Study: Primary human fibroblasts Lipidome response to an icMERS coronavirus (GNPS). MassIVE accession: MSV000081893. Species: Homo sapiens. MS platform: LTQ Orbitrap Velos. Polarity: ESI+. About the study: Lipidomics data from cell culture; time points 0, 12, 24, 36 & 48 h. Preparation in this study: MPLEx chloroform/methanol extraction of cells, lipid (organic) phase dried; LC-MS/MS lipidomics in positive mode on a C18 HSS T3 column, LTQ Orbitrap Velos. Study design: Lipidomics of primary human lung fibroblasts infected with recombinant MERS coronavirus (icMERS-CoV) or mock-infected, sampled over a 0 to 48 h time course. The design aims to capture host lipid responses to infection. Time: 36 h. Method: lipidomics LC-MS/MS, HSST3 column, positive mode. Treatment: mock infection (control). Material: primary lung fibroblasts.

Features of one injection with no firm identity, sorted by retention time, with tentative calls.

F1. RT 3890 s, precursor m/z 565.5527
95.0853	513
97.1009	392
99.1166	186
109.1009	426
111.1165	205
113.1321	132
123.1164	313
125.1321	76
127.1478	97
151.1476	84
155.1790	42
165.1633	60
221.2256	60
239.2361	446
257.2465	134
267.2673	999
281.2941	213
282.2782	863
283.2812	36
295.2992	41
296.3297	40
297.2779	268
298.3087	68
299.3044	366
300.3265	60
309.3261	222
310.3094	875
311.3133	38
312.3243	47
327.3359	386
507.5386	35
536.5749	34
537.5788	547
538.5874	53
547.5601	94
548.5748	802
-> By mass alone: 165.1633 C12H21+, 151.1476 C11H19+, 127.1478 C9H19+, 125.1321 C9H17+, 123.1164 C9H15+, 113.1321 C8H17+, 111.1165 C8H15+, 109.1009 C8H13+, 99.1166 C7H15+, 97.1009 C7H13+, 95.0853 C7H11+.

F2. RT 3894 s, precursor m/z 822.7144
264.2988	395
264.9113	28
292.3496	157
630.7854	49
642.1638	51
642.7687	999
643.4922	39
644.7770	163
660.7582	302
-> The ion is C50H96NO7+. This scan alone may not settle the call. Much of the strong signal is not assigned to this ion.

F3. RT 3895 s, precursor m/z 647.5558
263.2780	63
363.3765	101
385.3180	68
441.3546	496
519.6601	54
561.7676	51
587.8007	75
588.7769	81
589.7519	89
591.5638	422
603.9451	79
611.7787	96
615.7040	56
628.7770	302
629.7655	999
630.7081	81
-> Best ion formula, uncertain: C39H76NaO5+. Another ion of the same compound would help confirm this.

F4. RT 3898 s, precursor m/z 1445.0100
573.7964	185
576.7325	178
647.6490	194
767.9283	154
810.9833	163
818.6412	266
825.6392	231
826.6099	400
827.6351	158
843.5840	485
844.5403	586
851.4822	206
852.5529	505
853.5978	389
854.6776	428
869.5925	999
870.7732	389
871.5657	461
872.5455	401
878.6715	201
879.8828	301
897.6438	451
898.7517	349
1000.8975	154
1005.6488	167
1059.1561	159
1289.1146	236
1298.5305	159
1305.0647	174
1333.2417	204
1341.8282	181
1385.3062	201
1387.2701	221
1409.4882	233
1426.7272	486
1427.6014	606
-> Best ion formula, uncertain: C79H146NO17P2+. What was isolated is the M+2 isotope of that ion.

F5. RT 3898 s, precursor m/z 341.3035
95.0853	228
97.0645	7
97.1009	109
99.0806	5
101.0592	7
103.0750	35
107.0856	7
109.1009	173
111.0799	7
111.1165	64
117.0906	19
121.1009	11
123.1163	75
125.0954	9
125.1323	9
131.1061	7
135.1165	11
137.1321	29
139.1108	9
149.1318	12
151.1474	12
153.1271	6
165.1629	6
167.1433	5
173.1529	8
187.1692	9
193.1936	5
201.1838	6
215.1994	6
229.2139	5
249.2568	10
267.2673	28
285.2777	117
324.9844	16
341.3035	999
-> Probably MG 18:0, C21H42O4, as [M+H-H2O]+. Estimated probability 0.82.
Peaks:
- 341.3035 C21H41O3+ (precursor)
- 285.2777 C18H37O2+ loss of C3H4O
- 267.2673 C18H35O+ loss of C3H6O2
- 249.2568 C18H33+ loss of C3H8O3
- 151.1474 C11H19+
- 149.1318 C11H17+
- 139.1108 C9H15O+
- 137.1321 C10H17+
- 135.1165 C10H15+
- 123.1163 C9H15+
- 121.1009 C9H13+
- 117.0906 C6H13O2+
- 111.1165 C8H15+
- 109.1009 C8H13+
- 103.0750 C5H11O2+
- 97.1009 C7H13+
- 95.0853 C7H11+

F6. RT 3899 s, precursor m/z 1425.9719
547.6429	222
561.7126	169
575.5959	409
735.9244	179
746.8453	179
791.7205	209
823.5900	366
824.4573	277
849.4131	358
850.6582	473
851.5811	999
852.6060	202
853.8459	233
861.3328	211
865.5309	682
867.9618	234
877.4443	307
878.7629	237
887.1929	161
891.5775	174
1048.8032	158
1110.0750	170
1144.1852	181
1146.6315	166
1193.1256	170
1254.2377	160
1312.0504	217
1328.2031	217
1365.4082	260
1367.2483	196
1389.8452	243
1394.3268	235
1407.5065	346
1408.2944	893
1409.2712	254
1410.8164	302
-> Best ion formula, uncertain: C79H143O17P2+. Another ion of the same compound would help confirm this. Much of the strong signal is not assigned to this ion.

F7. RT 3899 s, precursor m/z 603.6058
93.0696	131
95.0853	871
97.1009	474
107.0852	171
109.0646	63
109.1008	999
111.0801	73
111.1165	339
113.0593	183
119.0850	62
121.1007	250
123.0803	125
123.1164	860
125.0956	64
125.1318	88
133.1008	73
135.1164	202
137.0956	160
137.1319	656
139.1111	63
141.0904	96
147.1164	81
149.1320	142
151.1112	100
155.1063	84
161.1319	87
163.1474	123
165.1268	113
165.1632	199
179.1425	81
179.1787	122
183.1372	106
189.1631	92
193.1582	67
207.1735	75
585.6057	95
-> Tentative formulas, best first: C41H79O2+ (score 0.79, explains 100%). Under C41H79O2+: peaks explained: 207.1735 C14H23O+, 193.1582 C13H21O+, 189.1631 C14H21+, 183.1372 C11H19O2+, 179.1787 C13H23+, 179.1425 C12H19O+, 165.1632 C12H21+, 165.1268 C11H17O+, 163.1474 C12H19+, 161.1319 C12H17+, 155.1063 C9H15O2+, 151.1112 C10H15O+, 149.1320 C11H17+, 147.1164 C11H15+, 141.0904 C8H13O2+, 139.1111 C9H15O+, 137.1319 C10H17+, 137.0956 C9H13O+, 135.1164 C10H15+, 133.1008 C10H13+, 125.1318 C9H17+, 125.0956 C8H13O+, 123.1164 C9H15+, 123.0803 C8H11O+, 121.1007 C9H13+, 119.0850 C9H11+, 113.0593 C6H9O2+, 111.1165 C8H15+, 111.0801 C7H11O+, 109.1008 C8H13+, 109.0646 C7H9O+, 107.0852 C8H11+, 97.1009 C7H13+, 95.0853 C7H11+, 93.0696 C7H9+.

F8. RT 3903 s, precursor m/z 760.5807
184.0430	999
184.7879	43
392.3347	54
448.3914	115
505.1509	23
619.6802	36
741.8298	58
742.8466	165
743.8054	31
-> A weak lead: PC 34:1, C42H82NO8P, [M+H]+. This scan alone may not settle the call. Estimated probability 0.69.
Peaks:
- 448.3914 C25H55NO3P+
- 392.3347 C21H46NO5+

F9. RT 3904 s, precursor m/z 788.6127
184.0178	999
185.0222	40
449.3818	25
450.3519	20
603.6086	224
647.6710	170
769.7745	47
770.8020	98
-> Best ion formula, uncertain: C44H87NO8P+. Much of the strong signal is not assigned to this ion.

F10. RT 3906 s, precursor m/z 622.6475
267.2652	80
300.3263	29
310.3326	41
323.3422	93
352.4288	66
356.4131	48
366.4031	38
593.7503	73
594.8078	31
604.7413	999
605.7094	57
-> The ion is C41H84NO2+. This scan alone may not settle the call.

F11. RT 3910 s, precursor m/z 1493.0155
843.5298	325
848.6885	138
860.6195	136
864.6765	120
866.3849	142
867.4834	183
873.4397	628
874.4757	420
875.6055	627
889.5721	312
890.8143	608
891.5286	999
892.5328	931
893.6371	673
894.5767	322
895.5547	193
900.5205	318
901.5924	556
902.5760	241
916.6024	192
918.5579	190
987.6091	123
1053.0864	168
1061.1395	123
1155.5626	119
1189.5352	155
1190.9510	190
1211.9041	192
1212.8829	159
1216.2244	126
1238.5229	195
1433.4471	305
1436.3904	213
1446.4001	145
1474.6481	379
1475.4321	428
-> Best ion formula, uncertain: C83H148NO17P2+. Much of the strong signal is not assigned to this ion.

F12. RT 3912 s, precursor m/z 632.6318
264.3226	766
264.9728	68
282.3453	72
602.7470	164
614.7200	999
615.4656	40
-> The ion is C42H82NO2+. This scan alone may not settle the call. Much of the strong signal is not assigned to this ion.

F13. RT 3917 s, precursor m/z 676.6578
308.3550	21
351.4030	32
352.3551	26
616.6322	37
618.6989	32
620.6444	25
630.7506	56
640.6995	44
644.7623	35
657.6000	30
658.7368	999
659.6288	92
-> The ion is C44H86NO3+. This scan alone may not settle the call.

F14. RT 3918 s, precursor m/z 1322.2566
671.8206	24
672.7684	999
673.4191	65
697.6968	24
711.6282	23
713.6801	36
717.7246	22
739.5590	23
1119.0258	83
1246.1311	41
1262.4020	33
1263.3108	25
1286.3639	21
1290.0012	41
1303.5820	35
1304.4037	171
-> Best ion formula, uncertain: C84H166N2NaO6+. Another ion of the same compound would help confirm this. Much of the strong signal is not assigned to this ion.

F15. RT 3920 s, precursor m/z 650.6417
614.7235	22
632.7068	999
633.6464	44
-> Best ion formula, uncertain: C42H84NO3+. Much of the strong signal is not assigned to this ion.

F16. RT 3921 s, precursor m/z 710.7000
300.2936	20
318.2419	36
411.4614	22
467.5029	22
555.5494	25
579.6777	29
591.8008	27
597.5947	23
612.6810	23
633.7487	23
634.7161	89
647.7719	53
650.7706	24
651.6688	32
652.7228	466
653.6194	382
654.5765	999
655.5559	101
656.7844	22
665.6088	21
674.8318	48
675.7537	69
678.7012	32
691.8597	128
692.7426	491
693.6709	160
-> Best ion formula, uncertain: C45H92NO4+. Much of the strong signal is not assigned to this ion.
